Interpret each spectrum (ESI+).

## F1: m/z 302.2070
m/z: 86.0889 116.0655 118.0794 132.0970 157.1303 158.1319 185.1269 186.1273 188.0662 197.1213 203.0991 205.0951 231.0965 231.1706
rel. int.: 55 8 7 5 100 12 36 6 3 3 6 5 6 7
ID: Ion C14H28N3O4+, likely [M+H]+ of C14H27N3O4; structure open. Some main peaks are unassigned, so the spectrum may be mixed. Observed at 1.8 min.

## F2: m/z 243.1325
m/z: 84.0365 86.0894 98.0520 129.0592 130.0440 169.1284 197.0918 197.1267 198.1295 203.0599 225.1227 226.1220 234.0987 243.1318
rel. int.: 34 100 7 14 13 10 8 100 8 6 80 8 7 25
ann: - - - - - - [C9H13N2O3+] [C10H17N2O2+] - - [C11H17N2O3+] - - [C11H19N2O4+ (precursor)]
ID: Ion C11H19N2O4+, likely [M+H]+ of C11H18N2O4; structure open. This scan alone may not settle the call. Observed at 1.8 min.

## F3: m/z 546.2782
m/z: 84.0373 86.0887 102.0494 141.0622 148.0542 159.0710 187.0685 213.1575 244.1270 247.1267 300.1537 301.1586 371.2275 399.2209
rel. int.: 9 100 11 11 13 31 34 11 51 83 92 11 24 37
ann: - - - - - - [C5H9N5O3+•] - [C10H18N3O4+] - [C13H22N3O5+] - - -
ID: Ion C23H40N5O10+, likely [M+H]+ of C23H39N5O10; structure open. This scan alone may not settle the call. Observed at 1.8 min.

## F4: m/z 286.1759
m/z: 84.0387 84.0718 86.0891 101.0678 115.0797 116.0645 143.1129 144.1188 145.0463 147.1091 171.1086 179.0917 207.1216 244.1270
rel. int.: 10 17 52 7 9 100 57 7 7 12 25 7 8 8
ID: Tentative composition C13H24N3O4+. This scan alone may not settle the call. Some main peaks are unassigned, so the spectrum may be mixed. Observed at 1.8 min.

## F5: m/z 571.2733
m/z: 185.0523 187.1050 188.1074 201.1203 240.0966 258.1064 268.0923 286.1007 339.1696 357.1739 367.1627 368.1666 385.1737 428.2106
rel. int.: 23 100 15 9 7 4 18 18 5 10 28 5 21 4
ann: - - - - [C10H14N3O4+] - [C11H14N3O5+] - - - - - [C21H25N2O5+] [C18H30N5O7+]
ID: Ion C24H39N6O10+, likely [M+H]+ of C24H38N6O10; structure open. This scan alone may not settle the call. Observed at 1.9 min.

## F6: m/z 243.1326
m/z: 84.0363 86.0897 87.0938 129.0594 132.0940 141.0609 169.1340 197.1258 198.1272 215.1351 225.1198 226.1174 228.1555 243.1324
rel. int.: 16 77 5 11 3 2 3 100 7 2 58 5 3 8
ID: The ion is C11H19N2O4+. This scan alone may not settle the call. Observed at 1.9 min.

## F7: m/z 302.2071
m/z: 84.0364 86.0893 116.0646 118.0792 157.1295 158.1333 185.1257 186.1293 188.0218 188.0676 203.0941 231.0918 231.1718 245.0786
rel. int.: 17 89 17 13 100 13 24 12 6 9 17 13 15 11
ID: Ion C14H28N3O4+, likely [M+H]+ of C14H27N3O4; structure open. Some main peaks are unassigned, so the spectrum may be mixed. Observed at 1.9 min.

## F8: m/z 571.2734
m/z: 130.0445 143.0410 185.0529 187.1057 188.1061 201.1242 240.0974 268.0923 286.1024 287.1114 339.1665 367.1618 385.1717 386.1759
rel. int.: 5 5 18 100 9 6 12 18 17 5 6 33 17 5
ann: - - - - - [C9H17N2O3+] [C10H14N3O4+] [C11H14N3O5+] [C11H16N3O6+] - - - - -
ID: Ion C24H39N6O10+, likely [M+H]+ of C24H38N6O10; structure open. Observed at 1.9 min.

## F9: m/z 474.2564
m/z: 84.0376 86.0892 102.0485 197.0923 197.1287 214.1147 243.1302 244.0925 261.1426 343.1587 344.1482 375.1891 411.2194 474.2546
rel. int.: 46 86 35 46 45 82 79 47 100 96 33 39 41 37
ann: - - - [C9H13N2O3+] [C10H17N2O2+] - [C6H19N4O6+] [C9H14N3O5+] [C11H21N2O5+] [C14H23N4O6+] - - [C19H31N4O6+] [C20H36N5O8+ (precursor)]
ID: Tentative composition C20H36N5O8+. Observed at 1.9 min.

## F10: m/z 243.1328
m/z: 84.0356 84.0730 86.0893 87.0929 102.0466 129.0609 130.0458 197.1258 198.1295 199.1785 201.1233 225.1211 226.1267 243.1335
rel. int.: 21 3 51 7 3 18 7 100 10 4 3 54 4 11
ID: The ion is C11H19N2O4+. This scan alone may not settle the call. Observed at 1.9 min.

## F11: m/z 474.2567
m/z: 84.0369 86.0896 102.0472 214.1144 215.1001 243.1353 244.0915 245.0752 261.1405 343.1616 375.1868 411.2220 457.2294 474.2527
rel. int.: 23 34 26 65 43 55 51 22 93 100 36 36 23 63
ann: - - [C8H6+•] - [C7H13N5O3+•] [C14H17N3O+•] [C9H14N3O5+] [C9H13N2O6+] - - [C15H27N4O7+] [C19H31N4O6+] [C20H33N4O8+] [C20H36N5O8+ (precursor)]
ID: Ion C20H36N5O8+, likely [M+H]+ of C20H35N5O8; structure open. This scan alone may not settle the call. Observed at 1.9 min.

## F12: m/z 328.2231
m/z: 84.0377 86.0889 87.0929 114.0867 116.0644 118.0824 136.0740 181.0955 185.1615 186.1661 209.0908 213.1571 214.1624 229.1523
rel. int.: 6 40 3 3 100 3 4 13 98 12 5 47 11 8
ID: The ion is C16H30N3O4+. This scan alone may not settle the call. Some main peaks are unassigned, so the spectrum may be mixed. Observed at 1.9 min.

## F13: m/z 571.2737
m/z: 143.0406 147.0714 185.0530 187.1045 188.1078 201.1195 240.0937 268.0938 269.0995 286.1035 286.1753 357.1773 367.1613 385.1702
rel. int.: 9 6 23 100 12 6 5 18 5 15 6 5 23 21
ann: - - - - - - [C5H14N5O6+] - - [C11H16N3O6+] [C13H24N3O4+] - - [C16H25N4O7+]
ID: Ion C24H39N6O10+, likely [M+H]+ of C24H38N6O10; structure open. This scan alone may not settle the call. Observed at 1.9 min.

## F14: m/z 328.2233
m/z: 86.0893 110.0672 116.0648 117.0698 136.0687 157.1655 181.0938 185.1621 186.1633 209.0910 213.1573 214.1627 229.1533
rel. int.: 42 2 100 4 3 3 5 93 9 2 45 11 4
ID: The ion is C16H30N3O4+. This scan alone may not settle the call. Some main peaks are unassigned, so the spectrum may be mixed. Observed at 1.9 min.

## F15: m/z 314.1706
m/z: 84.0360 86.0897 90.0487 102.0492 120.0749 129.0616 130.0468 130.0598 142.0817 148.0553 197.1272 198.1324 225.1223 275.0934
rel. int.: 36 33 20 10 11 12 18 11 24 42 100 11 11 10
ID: Ion C14H24N3O5+, likely [M+H]+ of C14H23N3O5; structure open. Some main peaks are unassigned, so the spectrum may be mixed. Observed at 1.9 min.

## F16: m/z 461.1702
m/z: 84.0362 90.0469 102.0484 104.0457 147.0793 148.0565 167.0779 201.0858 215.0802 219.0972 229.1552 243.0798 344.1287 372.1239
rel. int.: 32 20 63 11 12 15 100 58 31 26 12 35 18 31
ann: - [C7H6+•] - - [C10H11O+] - - [C8H13N2O4+] - [C8H15N2O5+] [C11H21N2O3+] - - -
ID: Ion C18H29N4O8S+, likely [M+H]+ of C18H28N4O8S; structure open. Observed at 1.9 min.
Possible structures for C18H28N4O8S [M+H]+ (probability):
- 0.21 CSCCC(NC(=O)C1CCC(=O)N1)C(=O)NC(CCC(=O)O)C(=O)NC(C)C(=O)O (in silico)
- 0.79 not listed

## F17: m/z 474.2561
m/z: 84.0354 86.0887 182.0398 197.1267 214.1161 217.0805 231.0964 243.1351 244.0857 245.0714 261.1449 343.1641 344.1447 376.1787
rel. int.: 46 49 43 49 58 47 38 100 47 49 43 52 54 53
ann: - - [C3H8N3O6+] - - [C8H13N2O5+] [C9H15N2O5+] - [C16H10N3+] - [C11H21N2O5+] [C19H23N2O4+] [C14H22N3O7+] [C14H26N5O7+]
ID: Ion C20H36N5O8+, likely [M+H]+ of C20H35N5O8; structure open. This scan alone may not settle the call. Observed at 1.9 min.

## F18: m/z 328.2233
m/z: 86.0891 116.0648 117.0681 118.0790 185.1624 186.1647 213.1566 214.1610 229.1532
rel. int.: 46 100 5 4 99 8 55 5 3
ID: The ion is C16H30N3O4+. This scan alone may not settle the call. Some main peaks are unassigned, so the spectrum may be mixed. Observed at 1.9 min.

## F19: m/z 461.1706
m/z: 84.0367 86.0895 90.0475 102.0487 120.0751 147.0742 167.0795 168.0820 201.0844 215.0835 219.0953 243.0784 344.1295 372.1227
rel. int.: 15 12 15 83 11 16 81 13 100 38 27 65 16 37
ann: - - - - - - - - - - - - - [C15H22N3O6S+]
ID: Ion C18H29N4O8S+, likely [M+H]+ of C18H28N4O8S; structure open. Observed at 1.9 min.
Possible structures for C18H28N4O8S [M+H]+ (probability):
- 0.21 CSCCC(NC(=O)C1CCC(=O)N1)C(=O)NC(CCC(=O)O)C(=O)NC(C)C(=O)O (in silico)
- 0.79 not listed

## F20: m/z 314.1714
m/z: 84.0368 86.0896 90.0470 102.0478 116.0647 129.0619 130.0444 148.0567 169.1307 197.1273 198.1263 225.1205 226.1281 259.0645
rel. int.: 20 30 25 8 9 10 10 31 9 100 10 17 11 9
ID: Ion C14H24N3O5+, likely [M+H]+ of C14H23N3O5; structure open. Observed at 1.9 min.

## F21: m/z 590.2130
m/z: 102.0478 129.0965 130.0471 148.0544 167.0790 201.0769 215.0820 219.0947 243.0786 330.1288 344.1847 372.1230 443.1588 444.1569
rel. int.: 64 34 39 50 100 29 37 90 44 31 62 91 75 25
ann: - - - [C4H10N3OS+] - [C10H9N4O+] [C12H11N2O2+] [C12H15N2S+] - - - - - -
ID: Ion C23H36N5O11S+, likely [M+H]+ of C23H35N5O11S; structure open. Observed at 1.9 min.
Possible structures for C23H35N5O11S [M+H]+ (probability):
- 0.21 CSCCC(NC(=O)C1CCC(=O)N1)C(=O)NC(CCC(=O)O)C(=O)NC(C)C(=O)NC(CCC(=O)O)C(=O)O (in silico)
- 0.79 not listed

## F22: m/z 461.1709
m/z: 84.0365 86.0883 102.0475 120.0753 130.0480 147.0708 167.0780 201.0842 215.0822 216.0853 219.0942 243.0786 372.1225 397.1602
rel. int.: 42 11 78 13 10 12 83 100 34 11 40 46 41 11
ann: - - - [C3H10N3O2+] - - - - [C12H11N2O2+] - [C12H15N2S+] - [C15H22N3O6S+] -
ID: Ion C18H29N4O8S+, likely [M+H]+ of C18H28N4O8S; structure open. Observed at 2.0 min.
Possible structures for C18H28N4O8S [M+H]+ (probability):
- 0.21 CSCCC(NC(=O)C1CCC(=O)N1)C(=O)NC(CCC(=O)O)C(=O)NC(C)C(=O)O (in silico)
- 0.79 not listed

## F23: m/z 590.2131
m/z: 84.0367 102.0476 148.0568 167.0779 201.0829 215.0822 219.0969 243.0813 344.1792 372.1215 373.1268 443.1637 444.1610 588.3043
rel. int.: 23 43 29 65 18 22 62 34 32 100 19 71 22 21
ann: - - - - - [C12H11N2O2+] [C8H15N2O5+] - - - - [C19H27N2O10+] - -
ID: Ion C23H36N5O11S+, likely [M+H]+ of C23H35N5O11S; structure open. Observed at 2.0 min.
Possible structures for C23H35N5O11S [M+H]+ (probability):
- 0.21 CSCCC(NC(=O)C1CCC(=O)N1)C(=O)NC(CCC(=O)O)C(=O)NC(C)C(=O)NC(CCC(=O)O)C(=O)O (in silico)
- 0.79 not listed

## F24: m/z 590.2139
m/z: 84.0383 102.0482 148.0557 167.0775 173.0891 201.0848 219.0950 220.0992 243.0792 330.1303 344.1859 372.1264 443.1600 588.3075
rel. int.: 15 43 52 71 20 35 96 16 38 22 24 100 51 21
ann: - - - - - - [C12H15N2S+] - - - - - - -
ID: Ion C23H36N5O11S+, likely [M+H]+ of C23H35N5O11S; structure open. Observed at 2.0 min.
Possible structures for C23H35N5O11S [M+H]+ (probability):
- 0.21 CSCCC(NC(=O)C1CCC(=O)N1)C(=O)NC(CCC(=O)O)C(=O)NC(C)C(=O)NC(CCC(=O)O)C(=O)O (in silico)
- 0.79 not listed

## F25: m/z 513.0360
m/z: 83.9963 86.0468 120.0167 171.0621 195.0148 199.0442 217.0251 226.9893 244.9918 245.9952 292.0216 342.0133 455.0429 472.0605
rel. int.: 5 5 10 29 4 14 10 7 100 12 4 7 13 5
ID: Formula candidates: C12H20N4NaO13P2+ (93% of fragment height). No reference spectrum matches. Observed at 2.7 min.

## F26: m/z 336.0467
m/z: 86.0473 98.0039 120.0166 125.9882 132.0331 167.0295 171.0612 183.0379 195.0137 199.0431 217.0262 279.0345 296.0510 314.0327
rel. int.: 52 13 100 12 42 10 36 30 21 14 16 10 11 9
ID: No confident formula. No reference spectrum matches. Observed at 2.8 min.

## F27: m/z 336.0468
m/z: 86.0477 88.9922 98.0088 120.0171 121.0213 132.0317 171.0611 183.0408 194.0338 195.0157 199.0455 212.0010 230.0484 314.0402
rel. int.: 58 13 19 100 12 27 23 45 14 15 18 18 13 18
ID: No confident formula. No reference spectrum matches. Observed at 2.8 min.

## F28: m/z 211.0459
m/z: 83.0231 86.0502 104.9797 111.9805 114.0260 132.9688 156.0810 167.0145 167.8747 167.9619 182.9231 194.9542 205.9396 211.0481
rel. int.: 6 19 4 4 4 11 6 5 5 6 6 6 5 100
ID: Small ions: 83.0231 C3H3N2O+. No confident formula. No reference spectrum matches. Observed at 3.5 min.

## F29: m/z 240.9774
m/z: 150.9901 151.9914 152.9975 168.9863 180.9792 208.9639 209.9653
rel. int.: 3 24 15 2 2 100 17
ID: Reads as inorganic or metal-containing ion. Observed at 3.6 min.

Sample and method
Study organism: Homo sapiens
Instrument: maXis
Run details: method: C18 reverse phase, positive ESI, maXis Impact HD; strain: Staphylococcus epidermidis NIHLM023; extract: SPE, 100% methanol elution; medium: tryptic soy broth; setting: aerobic; material: culture supernatant
Dataset: HMP cultures full set
